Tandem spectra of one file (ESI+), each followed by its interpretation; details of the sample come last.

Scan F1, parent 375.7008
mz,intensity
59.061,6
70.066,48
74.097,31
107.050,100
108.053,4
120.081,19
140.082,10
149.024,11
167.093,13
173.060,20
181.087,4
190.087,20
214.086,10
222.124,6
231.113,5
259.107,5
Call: Low-mass fragments fit 120.081 C8H10N+, 107.050 C7H7O+, 74.097 C4H12N+, 70.066 C4H8N+, 59.061 C2H7N2+. Possible markers: 120.081 (phenylalanine immonium), 70.066 (proline immonium). No confident formula. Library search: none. It comes off at 532 s.

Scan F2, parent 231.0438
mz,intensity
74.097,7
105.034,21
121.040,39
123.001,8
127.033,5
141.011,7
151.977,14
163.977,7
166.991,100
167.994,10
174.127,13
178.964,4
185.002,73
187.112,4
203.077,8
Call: Mass differences fit C2H6O to 185.002. Main product ions: 185.002 C6H5N2O3S+, 123.001 C5H3N2S+, 121.040 C6H5N2O+, 105.034 C7H5O+. C8H11N2O4S+; most likely C8H10N2O4S as [M+H]+. No structure assigned. It comes off at 533 s.

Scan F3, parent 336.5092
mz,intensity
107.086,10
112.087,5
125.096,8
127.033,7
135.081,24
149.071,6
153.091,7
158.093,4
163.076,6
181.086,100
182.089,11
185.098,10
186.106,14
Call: Low-mass fragments fit 125.096 C8H13O+, 107.086 C8H11+. No confident formula. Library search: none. It comes off at 534 s.

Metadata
Source: Theonella swinhoei
MS platform: Q Exactive
Strain: yellow chemotype
Material: whole sponge
Title: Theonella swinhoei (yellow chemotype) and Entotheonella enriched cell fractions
